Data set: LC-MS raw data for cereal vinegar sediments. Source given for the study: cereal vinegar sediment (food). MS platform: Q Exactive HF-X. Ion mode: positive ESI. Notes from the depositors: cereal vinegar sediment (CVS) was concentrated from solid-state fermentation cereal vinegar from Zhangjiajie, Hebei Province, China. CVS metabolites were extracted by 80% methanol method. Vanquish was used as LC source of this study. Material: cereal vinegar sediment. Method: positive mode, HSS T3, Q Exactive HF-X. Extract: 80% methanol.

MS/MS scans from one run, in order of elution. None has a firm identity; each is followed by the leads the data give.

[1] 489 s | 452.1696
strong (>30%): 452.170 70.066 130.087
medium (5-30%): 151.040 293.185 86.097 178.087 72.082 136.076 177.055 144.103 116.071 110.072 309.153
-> Fragments with one fitting formula: 144.103 C7H14NO2+, 136.076 C8H10NO+, 130.087 C6H12NO2+, 116.071 C5H10NO2+, 110.072 C5H8N3+, 86.097 C5H12N+, 72.082 C4H10N+. Commonly read as 136.076 (tyrosine immonium), 110.072 (histidine immonium), 86.097 (leucine or isoleucine immonium), though other structures fit. No confident formula. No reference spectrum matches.

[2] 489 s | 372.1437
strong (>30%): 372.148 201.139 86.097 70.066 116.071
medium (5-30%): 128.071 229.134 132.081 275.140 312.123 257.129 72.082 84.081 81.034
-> Precursor loses C2H4O2 to 312.123. Fragments with one fitting formula: 132.081 C9H10N+, 128.071 C6H10NO2+, 116.071 C5H10NO2+, 86.097 C5H12N+, 84.081 C5H10N+, 81.034 C5H5O+, 72.082 C4H10N+, 70.066 C4H8N+. Commonly read as 86.097 (leucine or isoleucine immonium), 84.081 (lysine or pipecolate immonium), 70.066 (proline immonium), though other structures fit. No confident formula. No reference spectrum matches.

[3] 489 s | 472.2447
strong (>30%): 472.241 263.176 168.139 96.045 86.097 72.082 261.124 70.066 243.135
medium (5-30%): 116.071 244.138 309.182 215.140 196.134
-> Fragments with one fitting formula: 168.139 C10H18NO+, 116.071 C5H10NO2+, 96.045 C5H6NO+, 86.097 C5H12N+, 72.082 C4H10N+. Commonly read as 86.097 (leucine or isoleucine immonium), though other structures fit. Ranked ion formulas (unconfirmed): C25H34N3O6+ (84% of fragment height). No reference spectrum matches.

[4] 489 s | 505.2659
strong (>30%): 70.066 [C4H8N+] 263.140 [C14H19N2O3+]
medium (5-30%): 86.097 [C5H12N+] 217.135 [C13H17N2O+] 213.124 [C10H17N2O3+] 505.262 [C25H37N4O7+ (precursor)] 245.130 [C14H17N2O2+] 246.117 [C17H14N2+•] 247.119 120.081 [C8H10N+] 245.112 116.071 [C5H10NO2+] 71.069 215.140 [C10H19N2O3+]
-> Tentative composition C25H37N4O7+. This spectrum alone may not be enough to confirm it. Confidence 0.56.

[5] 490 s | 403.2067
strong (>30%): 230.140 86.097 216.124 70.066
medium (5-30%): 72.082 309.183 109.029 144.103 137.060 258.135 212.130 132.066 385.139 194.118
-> Fragments with one fitting formula: 144.103 C7H14NO2+, 132.066 C5H10NO3+, 109.029 C6H5O2+, 86.097 C5H12N+, 72.082 C4H10N+, 70.066 C4H8N+. Commonly read as 86.097 (leucine or isoleucine immonium), 70.066 (proline immonium), though other structures fit. Ranked ion formulas (unconfirmed): C18H31N2O8+ (84% of fragment height). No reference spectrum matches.

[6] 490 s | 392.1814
strong (>30%): 245.113 [C10H17N2O5+] 70.066 [C4H8N+]
medium (5-30%): 120.081 [C8H10N+] 217.134 [C13H17N2O+] 86.097 [C5H12N+]
weak (<5%): 344.170 347.103 374.167 116.071 249.160 148.061 81.034 292.145 72.081
-> C19H26N3O6+; most likely C19H25N3O6 as [M+H]+. No structure assigned. Confidence 0.76.
Possible structures for C19H25N3O6 [M+H]+ (probability): 9% Pro-Phe-Glu, O=C(O)CCC(NC(=O)C(Cc1ccccc1)NC(=O)C1CCCN1)C(=O)O; 9% Pro-Glu-Phe, O=C(O)CCC(NC(=O)C1CCCN1)C(=O)NC(Cc1ccccc1)C(=O)O; 3% COC(=O)C(CC(=O)O)NC(=O)C1CCCN1C(=O)C(N)Cc1ccccc1 (in silico); 79% other

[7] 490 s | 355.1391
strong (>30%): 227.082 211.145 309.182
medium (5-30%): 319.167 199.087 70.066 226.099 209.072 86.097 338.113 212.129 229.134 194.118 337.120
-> Fragments with one fitting formula: 86.097 C5H12N+, 70.066 C4H8N+. Commonly read as 86.097 (leucine or isoleucine immonium), 70.066 (proline immonium), though other structures fit. No confident formula. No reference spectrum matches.

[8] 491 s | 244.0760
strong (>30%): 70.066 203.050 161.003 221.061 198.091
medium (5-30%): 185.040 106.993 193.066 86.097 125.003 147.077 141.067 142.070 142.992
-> Fragments with one fitting formula: 141.067 C6H9N2O2+, 86.097 C5H12N+, 70.066 C4H8N+. Commonly read as 70.066 (proline immonium), though other structures fit. No confident formula. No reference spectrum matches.

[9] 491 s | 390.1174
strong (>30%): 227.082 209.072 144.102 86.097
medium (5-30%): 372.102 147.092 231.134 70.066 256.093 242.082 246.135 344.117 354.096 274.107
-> Fragments with one fitting formula: 147.092 C9H11N2+, 144.102 C7H14NO2+, 86.097 C5H12N+, 70.066 C4H8N+. Commonly read as 86.097 (leucine or isoleucine immonium), 70.066 (proline immonium), though other structures fit. Ranked ion formulas (unconfirmed): C13H21N5O7P+ (72% of fragment height). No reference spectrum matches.

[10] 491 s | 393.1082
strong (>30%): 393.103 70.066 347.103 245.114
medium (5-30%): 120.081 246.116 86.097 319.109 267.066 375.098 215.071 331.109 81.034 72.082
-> Precursor loses C2H2O3 to 319.109. Fragments with one fitting formula: 120.081 C8H10N+, 86.097 C5H12N+, 81.034 C5H5O+, 72.082 C4H10N+, 70.066 C4H8N+. Commonly read as 120.081 (phenylalanine immonium), 86.097 (leucine or isoleucine immonium), 70.066 (proline immonium), though other structures fit. Ranked ion formulas (unconfirmed): C19H19F2N2O3S+ (93% of fragment height). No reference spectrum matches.

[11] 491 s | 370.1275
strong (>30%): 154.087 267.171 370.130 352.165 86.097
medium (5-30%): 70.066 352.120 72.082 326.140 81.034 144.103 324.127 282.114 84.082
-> Precursor loses H2O to 352.120, CO2 to 326.140. Fragments with one fitting formula: 154.087 C8H12NO2+, 144.103 C7H14NO2+, 86.097 C5H12N+, 84.082 C5H10N+, 81.034 C5H5O+, 72.082 C4H10N+. Commonly read as 86.097 (leucine or isoleucine immonium), though other structures fit. No confident formula. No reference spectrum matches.

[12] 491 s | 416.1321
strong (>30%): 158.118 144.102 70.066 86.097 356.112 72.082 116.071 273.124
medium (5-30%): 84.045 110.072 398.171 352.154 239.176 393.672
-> Precursor loses C2H4O2 to 356.112. Fragments with one fitting formula: 158.118 C8H16NO2+, 144.102 C7H14NO2+, 116.071 C5H10NO2+, 110.072 C5H8N3+, 86.097 C5H12N+, 84.045 C4H6NO+, 72.082 C4H10N+, 70.066 C4H8N+. Commonly read as 110.072 (histidine immonium), 86.097 (leucine or isoleucine immonium), 84.045 (glutamate or glutamine fragment), though other structures fit. No confident formula. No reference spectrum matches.

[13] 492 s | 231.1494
strong (>30%): 120.081 [C8H10N+] 231.150 [C14H19N2O+ (precursor)] 84.045 [C4H6NO+] 183.113 186.092 [C12H12NO+ (C2H7N lost)] 72.082 [C4H10N+] 86.097 [C5H12N+]
medium (5-30%): 160.134 202.110 81.034 [C5H5O+] 144.102 70.066 [C4H8N+] 203.120 [C12H15N2O+ (C2H4 lost)] 114.064
-> Tentative composition C14H19N2O+. Confidence 0.56.

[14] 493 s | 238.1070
strong (>30%): 179.119 238.108 [C12H16NO4+ (precursor)] 161.108 221.129 150.055 [C8H8NO2+ (C4H8O2 lost)] 192.066 [C10H10NO3+ (C2H6O lost)] 192.103 [C11H14NO2+ (CH2O2 lost)] 220.097 [C12H14NO3+ (H2O lost)] 197.129 220.134 142.050 [C6H8NO3+ (C6H8O lost)] 178.106
medium (5-30%): 220.062 124.076 [C7H10NO+]
-> Tentative composition C12H16NO4+. Confidence 0.72.

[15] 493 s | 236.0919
strong (>30%): 236.093 [C12H14NO4+ (precursor)] 177.103 218.081 [C12H12NO3+ (H2O lost)] 190.086 [C11H12NO2+ (CH2O2 lost)]
medium (5-30%): 208.097 [C11H14NO3+ (CO lost)] 191.120 194.081 [C10H12NO3+ (C2H2O lost)] 190.123 176.071 [C10H10NO2+ (C2H4O2 lost)] 218.119 120.081 [C8H10N+] 125.061 [C7H9O2+] 135.044 [C8H7O2+] 70.066 [C4H8N+]
-> Ion formula C12H14NO4+; adduct and structure open. Confidence 0.99.

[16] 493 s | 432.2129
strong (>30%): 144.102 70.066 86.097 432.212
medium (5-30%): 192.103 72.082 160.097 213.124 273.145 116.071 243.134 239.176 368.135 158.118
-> Fragments with one fitting formula: 160.097 C7H14NO3+, 144.102 C7H14NO2+, 116.071 C5H10NO2+, 86.097 C5H12N+, 72.082 C4H10N+, 70.066 C4H8N+. Commonly read as 86.097 (leucine or isoleucine immonium), 70.066 (proline immonium), though other structures fit. Ranked ion formulas (unconfirmed): C22H30N3O6+ (75% of fragment height). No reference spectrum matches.

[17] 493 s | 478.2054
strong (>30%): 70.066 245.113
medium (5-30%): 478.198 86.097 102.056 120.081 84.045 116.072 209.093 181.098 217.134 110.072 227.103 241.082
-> Fragments with one fitting formula: 120.081 C8H10N+, 116.072 C5H10NO2+, 110.072 C5H8N3+, 102.056 C4H8NO2+, 86.097 C5H12N+, 84.045 C4H6NO+, 70.066 C4H8N+. Commonly read as 120.081 (phenylalanine immonium), 86.097 (leucine or isoleucine immonium), 70.066 (proline immonium), though other structures fit. No confident formula. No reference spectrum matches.

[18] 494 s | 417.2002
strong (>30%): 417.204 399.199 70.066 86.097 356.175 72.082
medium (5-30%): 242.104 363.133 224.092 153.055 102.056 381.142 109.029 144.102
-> Fragments with one fitting formula: 153.055 C8H9O3+, 144.102 C7H14NO2+, 109.029 C6H5O2+, 102.056 C4H8NO2+, 86.097 C5H12N+, 72.082 C4H10N+, 70.066 C4H8N+. Commonly read as 86.097 (leucine or isoleucine immonium), 70.066 (proline immonium), though other structures fit. No confident formula. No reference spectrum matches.

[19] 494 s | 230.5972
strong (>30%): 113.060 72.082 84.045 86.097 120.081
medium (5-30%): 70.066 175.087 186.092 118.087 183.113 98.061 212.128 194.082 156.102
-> No confident formula. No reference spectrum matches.

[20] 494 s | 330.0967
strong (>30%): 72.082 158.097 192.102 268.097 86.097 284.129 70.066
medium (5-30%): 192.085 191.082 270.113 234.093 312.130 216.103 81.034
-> Tentative composition C17H16NO6+. This ion alone may not settle the call.

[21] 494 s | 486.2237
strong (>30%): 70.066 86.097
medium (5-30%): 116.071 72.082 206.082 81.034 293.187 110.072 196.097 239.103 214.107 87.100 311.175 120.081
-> Fragments with one fitting formula: 120.081 C8H10N+, 116.071 C5H10NO2+, 110.072 C5H8N3+, 86.097 C5H12N+, 81.034 C5H5O+, 70.066 C4H8N+. Commonly read as 110.072 (histidine immonium), 86.097 (leucine or isoleucine immonium), 70.066 (proline immonium), though other structures fit. No confident formula. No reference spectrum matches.

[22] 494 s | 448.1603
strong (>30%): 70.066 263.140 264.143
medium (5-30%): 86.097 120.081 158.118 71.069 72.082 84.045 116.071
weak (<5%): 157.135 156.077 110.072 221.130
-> Fragments with one fitting formula: 158.118 C8H16NO2+, 120.081 C8H10N+, 116.071 C5H10NO2+, 86.097 C5H12N+, 84.045 C4H6NO+, 72.082 C4H10N+, 70.066 C4H8N+. Commonly read as 86.097 (leucine or isoleucine immonium), 70.066 (proline immonium), though other structures fit. No confident formula. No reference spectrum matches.

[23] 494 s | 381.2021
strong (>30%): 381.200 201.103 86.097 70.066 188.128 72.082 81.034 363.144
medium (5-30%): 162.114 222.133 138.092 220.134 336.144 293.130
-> Ranked ion formulas (unconfirmed): C19H29N2O6+ (82% of fragment height). If right, neutral C19H28N2O6, [M+H]+. If C19H29N2O6+: assigned ions: 293.130 C18H17N2O2+, 220.134 C13H18NO2+, 201.103 C12H13N2O+, 188.128 C9H18NO3+, 162.114 C7H16NO3+, 138.092 C8H12NO+, 86.097 C5H12N+, 81.034 C5H5O+, 72.082 C4H10N+, 70.066 C4H8N+. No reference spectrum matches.

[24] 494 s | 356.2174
strong (>30%): 86.097 [C5H12N+] 226.072 [C10H12NO5+] 140.071 [C7H10NO2+] 198.077 [C9H12NO4+] 70.066 [C4H8N+] 201.055 215.140 [C10H19N2O3+] 110.061 [C6H8NO+]
medium (5-30%): 154.087 [C8H12NO2+] 227.120 [C14H15N2O+] 216.123 [C10H18NO4+] 112.076 [C6H10NO+] 180.066 [C9H10NO3+] 72.082 [C4H10N+]
-> C17H30N3O5+; most likely C17H29N3O5 as [M+H]+. No structure assigned. Confidence 0.82.

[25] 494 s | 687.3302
strong (>30%): 687.339 [C31H48N6NaO10+ (precursor)] 70.066 [C4H8N+] 558.291 [C26H41N5NaO7+] 217.135 [C13H17N2O+]
medium (5-30%): 209.093 [C10H13N2O3+] 86.097 [C5H12N+] 245.114 110.072 [C5H8N3+] 72.082 [C4H10N+] 120.082 [C8H10N+] 116.072 [C5H10NO2+] 181.098 [C9H13N2O2+] 213.124 [C10H17N2O3+] 332.162 [C17H22N3O4+]
-> C31H48N6NaO10+; most likely C31H48N6O10 as [M+Na]+. No structure assigned. This ion alone may not settle the call. Confidence 0.73.

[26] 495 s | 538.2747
strong (>30%): 70.066 [C4H8N+] 454.235 [C25H32N3O5+ (CH8O4 lost)] 86.097 [C5H12N+] 230.140 [C11H20NO4+] 244.130 [C10H18N3O4+] 213.124 [C10H17N2O3+] 263.140 [C14H19N2O3+] 261.161 [C15H21N2O2+]
medium (5-30%): 116.071 [C5H10NO2+] 72.081 [C4H10N+] 110.072 [C5H8N3+] 309.182 [C16H25N2O4+] 120.081 [C8H10N+] 267.171 [C14H23N2O3+]
-> Tentative composition C26H40N3O9+. Confidence 0.56.

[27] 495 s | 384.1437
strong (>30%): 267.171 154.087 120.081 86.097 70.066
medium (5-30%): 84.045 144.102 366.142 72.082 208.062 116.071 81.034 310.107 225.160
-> Fragments with one fitting formula: 154.087 C8H12NO2+, 144.102 C7H14NO2+, 120.081 C8H10N+, 116.071 C5H10NO2+, 86.097 C5H12N+, 84.045 C4H6NO+, 81.034 C5H5O+, 70.066 C4H8N+. Commonly read as 120.081 (phenylalanine immonium), 86.097 (leucine or isoleucine immonium), 84.045 (glutamate or glutamine fragment), though other structures fit. No confident formula. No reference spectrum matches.

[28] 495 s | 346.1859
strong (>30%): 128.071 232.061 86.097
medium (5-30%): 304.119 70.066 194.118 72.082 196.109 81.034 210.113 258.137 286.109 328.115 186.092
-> Fragments with one fitting formula: 128.071 C6H10NO2+, 86.097 C5H12N+, 81.034 C5H5O+, 70.066 C4H8N+. Commonly read as 86.097 (leucine or isoleucine immonium), 70.066 (proline immonium), though other structures fit. No confident formula. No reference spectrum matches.

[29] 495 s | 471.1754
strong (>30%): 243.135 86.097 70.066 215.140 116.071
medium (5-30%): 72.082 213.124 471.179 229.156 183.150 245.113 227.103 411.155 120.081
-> Fragments with one fitting formula: 120.081 C8H10N+, 116.071 C5H10NO2+, 86.097 C5H12N+, 72.082 C4H10N+, 70.066 C4H8N+. Commonly read as 86.097 (leucine or isoleucine immonium), 70.066 (proline immonium), though other structures fit. No confident formula. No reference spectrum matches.
